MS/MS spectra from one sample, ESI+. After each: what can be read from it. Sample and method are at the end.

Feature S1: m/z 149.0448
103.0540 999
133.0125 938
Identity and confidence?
Ion formula probably C5H9O5+. This scan alone may not settle the call. Some main peaks are unassigned, so the spectrum may be mixed. Retention 187 s.

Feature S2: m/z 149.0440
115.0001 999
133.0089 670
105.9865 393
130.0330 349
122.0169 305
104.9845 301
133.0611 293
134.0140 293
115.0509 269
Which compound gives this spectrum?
Ion formula probably C4H6N4NaO+. This scan alone may not settle the call. Some main peaks are unassigned, so the spectrum may be mixed. Retention 188 s.

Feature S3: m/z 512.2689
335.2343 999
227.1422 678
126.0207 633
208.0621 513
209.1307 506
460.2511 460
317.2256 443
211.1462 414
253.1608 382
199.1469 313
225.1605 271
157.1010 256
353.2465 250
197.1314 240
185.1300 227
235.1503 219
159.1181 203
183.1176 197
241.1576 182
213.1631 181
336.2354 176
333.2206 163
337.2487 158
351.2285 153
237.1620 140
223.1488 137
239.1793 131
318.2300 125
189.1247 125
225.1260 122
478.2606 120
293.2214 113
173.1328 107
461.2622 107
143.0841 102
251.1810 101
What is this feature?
Likely formula C26H41NO7S ([M+H]+, ion C26H42NO7S+). This scan alone may not settle the call. (p = 0.71). Retention 230 s.
Possible structures for C26H41NO7S [M+H]+ (probability): CC(CCC(=O)NCCS(=O)(=O)O)C1CCC2C3C(=O)CC4CC(O)CCC4(C)C3CC(=O)C12C (in silico): 0.10; other: 0.90
Peak assignments: m/z 126.0207 C2H8NO3S+; m/z 143.0841 C11H11+; m/z 157.1010 C12H13+; m/z 173.1328 C13H17+; m/z 183.1176 C14H15+; m/z 185.1300 C14H17+; m/z 197.1314 C15H17+; m/z 199.1469 C15H19+; m/z 209.1307 C16H17+; m/z 211.1462 C16H19+; m/z 213.1631 C16H21+; m/z 225.1260 C16H17O+; m/z 227.1422 C16H19O+; m/z 237.1620 C18H21+; m/z 239.1793 C18H23+; m/z 241.1576 C17H21O+; m/z 335.2343 C24H31O+ (loss of C2H11NO6S); m/z 337.2487 C24H33O+ (loss of C2H9NO6S); m/z 351.2285 C24H31O2+ (loss of C2H11NO5S)

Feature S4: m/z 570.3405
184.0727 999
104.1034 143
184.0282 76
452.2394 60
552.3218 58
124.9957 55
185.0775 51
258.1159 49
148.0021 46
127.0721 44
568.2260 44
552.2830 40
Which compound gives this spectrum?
Tentatively the lipid LPC 18:1;O3 (C26H52NO10P, [M+H]+). This scan alone may not settle the call. (p = 0.88). Retention 231 s.
Peak assignments: m/z 184.0727 C5H15NO4P+; m/z 452.2394 C20H39NO8P+ (loss of C6H14O2)

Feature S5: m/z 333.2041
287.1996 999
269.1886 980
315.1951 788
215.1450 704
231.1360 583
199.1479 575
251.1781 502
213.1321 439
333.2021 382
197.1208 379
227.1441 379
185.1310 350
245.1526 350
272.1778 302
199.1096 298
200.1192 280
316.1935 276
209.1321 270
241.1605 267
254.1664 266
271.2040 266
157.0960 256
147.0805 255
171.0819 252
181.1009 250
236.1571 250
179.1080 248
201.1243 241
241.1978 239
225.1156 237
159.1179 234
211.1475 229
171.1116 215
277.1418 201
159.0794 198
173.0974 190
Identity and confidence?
Tentatively sphaeropsidin C, C=CC1(C)C=C2C(=O)CC3C(C)(C)CCCC3(C(=O)O)C2(O)CC1 (C20H28O4, [M+H]+). (p = 0.55). Retention 236 s.
Possible structures for C20H28O4 [M+H]+ (probability): sphaeropsidin C, C=CC1(C)C=C2C(=O)CC3C(C)(C)CCCC3(C(=O)O)C2(O)CC1: 0.55; C=CC1(C)CCC2=C(C(=O)CC3C(C)(C(=O)O)CCCC23C)C1O: 0.12; other: 0.33
Peak assignments: m/z 147.0805 C10H11O+ (loss of C10H18O3); m/z 159.0794 C11H11O+ (loss of C9H18O3); m/z 159.1179 C12H15+ (loss of C8H14O4); m/z 171.0819 C12H11O+ (loss of C8H18O3); m/z 173.0974 C12H13O+ (loss of C8H16O3); m/z 179.1080 C11H15O2+ (loss of C9H14O2); m/z 181.1009 C14H13+ (loss of C6H16O4); m/z 185.1310 C14H17+ (loss of C6H12O4); m/z 199.1096 C14H15O+ (loss of C6H14O3); m/z 199.1479 C15H19+ (loss of C5H10O4); m/z 211.1475 C16H19+ (loss of C4H10O4); m/z 215.1450 C15H19O+ (loss of C5H10O3); m/z 227.1441 C16H19O+ (loss of C4H10O3); m/z 231.1360 C15H19O2+ (loss of C5H10O2); m/z 241.1605 C17H21O+ (loss of C3H8O3); m/z 245.1526 C16H21O2+ (loss of C4H8O2); m/z 251.1781 C19H23+ (loss of CH6O4); m/z 269.1886 C19H25O+ (loss of CH2O2 + H2O); m/z 271.2040 C19H27O+ (loss of CH2O3); m/z 277.1418 C16H21O4+ (loss of C4H8); m/z 287.1996 C19H27O2+ (loss of CH2O2); m/z 315.1951 C20H27O3+ (loss of H2O); m/z 333.2021 C20H29O4+ (precursor)

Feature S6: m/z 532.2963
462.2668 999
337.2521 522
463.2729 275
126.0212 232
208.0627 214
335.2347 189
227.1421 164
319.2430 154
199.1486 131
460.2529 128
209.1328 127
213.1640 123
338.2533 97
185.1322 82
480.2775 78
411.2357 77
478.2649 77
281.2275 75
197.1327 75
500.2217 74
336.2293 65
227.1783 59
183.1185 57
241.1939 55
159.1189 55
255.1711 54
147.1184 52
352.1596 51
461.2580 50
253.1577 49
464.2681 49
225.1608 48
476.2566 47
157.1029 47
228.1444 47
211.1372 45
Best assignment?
Likely formula C26H45NO8S ([M+H]+, ion C26H46NO8S+). (p = 0.76). Retention 246 s.
Peak assignments: m/z 126.0212 C2H8NO3S+; m/z 157.1029 C9H17S+; m/z 159.1189 C9H19S+; m/z 185.1322 C14H17+; m/z 197.1327 C15H17+; m/z 199.1486 C15H19+; m/z 208.0627 C7H14NO4S+; m/z 209.1328 C16H17+; m/z 213.1640 C16H21+; m/z 225.1608 C17H21+; m/z 227.1421 C16H19O+; m/z 227.1783 C17H23+; m/z 241.1939 C18H25+; m/z 253.1577 C18H21O+; m/z 255.1711 C18H23O+; m/z 335.2347 C24H31O+ (loss of C2H15NO7S); m/z 336.2293 C23H30NO+ (loss of C3H16O7S); m/z 460.2529 C26H38NO4S+ (loss of H8O4); m/z 478.2649 C26H40NO5S+ (loss of 3 H2O)

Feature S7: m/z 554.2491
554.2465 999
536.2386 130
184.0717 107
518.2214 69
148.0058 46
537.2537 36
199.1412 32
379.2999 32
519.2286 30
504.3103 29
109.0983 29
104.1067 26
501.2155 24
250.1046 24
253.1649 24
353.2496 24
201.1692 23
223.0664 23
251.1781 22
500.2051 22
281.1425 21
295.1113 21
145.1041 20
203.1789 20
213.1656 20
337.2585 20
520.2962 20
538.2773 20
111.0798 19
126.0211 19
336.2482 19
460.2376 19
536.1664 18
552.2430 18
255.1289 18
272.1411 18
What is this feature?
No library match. No formula scored well. Mass differences fit H2O to 536.2386. Small ions: 104.1067 C5H14NO+. Retention 261 s.

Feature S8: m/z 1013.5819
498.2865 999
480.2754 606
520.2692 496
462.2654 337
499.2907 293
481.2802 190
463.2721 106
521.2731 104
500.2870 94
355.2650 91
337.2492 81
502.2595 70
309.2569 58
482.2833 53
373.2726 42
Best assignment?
Ion formula probably C52H89N2O13S2+. Another ion of the same compound would help confirm this. (p = 0.66). Retention 267 s.

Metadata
Source given for the study: animalia
Instrument: maXis
Preparation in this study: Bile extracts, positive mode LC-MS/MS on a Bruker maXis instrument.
Method: positive mode LC-MS/MS, maXis
Material: bile
Study: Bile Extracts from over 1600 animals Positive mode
